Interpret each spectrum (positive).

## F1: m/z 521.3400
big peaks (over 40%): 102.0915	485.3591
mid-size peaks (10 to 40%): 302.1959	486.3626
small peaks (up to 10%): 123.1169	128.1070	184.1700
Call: By mass alone: 123.1169 C9H15+, 102.0915 C5H12NO+. No formula scored well. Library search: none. Eluted at 1.5 min.

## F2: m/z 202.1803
big peaks (over 40%): 62.0605 [C2H8NO+]
mid-size peaks (10 to 40%): 57.0704 [C4H9+]	123.1169 [C9H15+ (C2H9NO2 lost)]	202.1803 [C11H24NO2+ precursor]
small peaks (up to 10%): 67.0546	81.0701 [C6H9+]	85.0650 [C5H9O+]	102.0915 [C5H12NO+]	146.1177 [C7H16NO2+ (C4H8 lost)]
Call: Likely 4-Hydroxy-1-(2-hydroxyethyl)-2,2,6,6-tetramethylpiperidine, CC1(C)CC(O)CC(C)(C)N1CCO (C11H23NO2, [M+H]+). Confidence 0.85. Eluted at 1.5 min.
Possible structures for C11H23NO2 [M+H]+ (probability): 4-Hydroxy-1-(2-hydroxyethyl)-2,2,6,6-tetramethylpiperidine, CC1(C)CC(O)CC(C)(C)N1CCO 0.85 | not listed 0.15

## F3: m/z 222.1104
big peaks (over 40%): 222.1106 [C10H17NNaO3+ precursor]
mid-size peaks (10 to 40%): 58.0657 [C3H8N+]	59.0497 [C3H7O+]	89.0599 [C4H9O2+]	102.0915 [C5H12NO+]	103.0755 [C5H11O2+]
small peaks (up to 10%): 62.0605 [C2H8NO+]	81.0702 [C6H9+]	123.1170 [C9H15+ (CH2NNaO3 lost)]	140.1439	147.1017 [C7H15O3+ (C3H2NNa lost)]	162.0549	182.0127	200.0233
Call: Likely formula C10H17NO3 ([M+Na]+, ion C10H17NNaO3+). This ion alone may not settle the call. Confidence 0.72. Eluted at 1.6 min.

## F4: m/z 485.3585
big peaks (over 40%): 102.0915 [C5H12NO+]	485.3591 [C26H49N2O6+ precursor]
mid-size peaks (10 to 40%): 302.1965 [C15H28NO5+ (piece *OC(=O)CCC(=O)OC1CC(C)(C)N(CCO)C(C)(C)C1)]
small peaks (up to 10%): 84.0810	123.1170 [C9H15+]	128.1070 [C7H14NO+]	184.1699 [C11H22NO+ (piece *C1CC(C)(C)N(CCO)C(C)(C)C1)]
Call: Likely CC1(C)CC(OC(=O)CCC(=O)OC2CC(C)(C)N(CCO)C(C)(C)C2)CC(C)(C)N1CCO (C26H48N2O6, [M+H]+). Likely class: Piperidines. Confidence 0.72. Eluted at 1.6 min.
Possible structures for C26H48N2O6 [M+H]+ (probability): CC1(C)CC(OC(=O)CCC(=O)OC2CC(C)(C)N(CCO)C(C)(C)C2)CC(C)(C)N1CCO 0.72 | CCON1C(C)(C)CC(OC(=O)CCC(=O)OC2CC(C)(C)N(OCC)C(C)(C)C2)CC1(C)C 0.04 | not listed 0.24

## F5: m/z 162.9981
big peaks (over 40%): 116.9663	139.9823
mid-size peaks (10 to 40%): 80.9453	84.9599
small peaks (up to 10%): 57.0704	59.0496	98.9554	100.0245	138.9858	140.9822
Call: Reads as inorganic or metal-containing ion. Confidence 0.80. Eluted at 1.5 min.

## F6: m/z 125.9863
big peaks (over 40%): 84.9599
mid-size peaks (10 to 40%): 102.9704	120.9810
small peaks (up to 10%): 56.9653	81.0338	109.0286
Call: Probably not a sample metabolite as such: calcium adduct ion, CaC3H4NO2+. Confidence 0.65. Eluted at 1.6 min.

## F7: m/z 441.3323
big peaks (over 40%): 102.0915 [C5H12NO+]	441.3331 [C24H45N2O5+ precursor]
mid-size peaks (10 to 40%): 140.1439 [C9H18N+]
small peaks (up to 10%): 58.0657 [C3H8N+]	84.0810 [C5H10N+]	123.1172 [C9H15+]	128.1070
Call: Likely formula C24H44N2O5 ([M+H]+, ion C24H45N2O5+). Likely class: Piperidines. Confidence 0.89. Eluted at 1.6 min.
Possible structures for C24H44N2O5 [M+H]+ (probability): CC1(C)CC(OC(=O)CCC(=O)OC2CC(C)(C)N(CCO)C(C)(C)C2)CC(C)(C)N1 (in silico) 0.16 | not listed 0.84

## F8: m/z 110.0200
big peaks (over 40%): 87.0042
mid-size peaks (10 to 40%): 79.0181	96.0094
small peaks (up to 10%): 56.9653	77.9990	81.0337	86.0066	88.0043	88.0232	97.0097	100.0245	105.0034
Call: Probably not a sample metabolite as such: magnesium adduct ion, MgC2H4N3O+. A better scan would help confirm this. Confidence 0.89. Eluted at 1.5 min.

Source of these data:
Source given for the study: environmental samples
Instrument: Q Exactive
Preparation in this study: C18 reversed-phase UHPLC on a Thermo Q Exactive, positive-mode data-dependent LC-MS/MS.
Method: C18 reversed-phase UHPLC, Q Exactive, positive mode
Dataset: EMP 500 Metabolomics
Keywords: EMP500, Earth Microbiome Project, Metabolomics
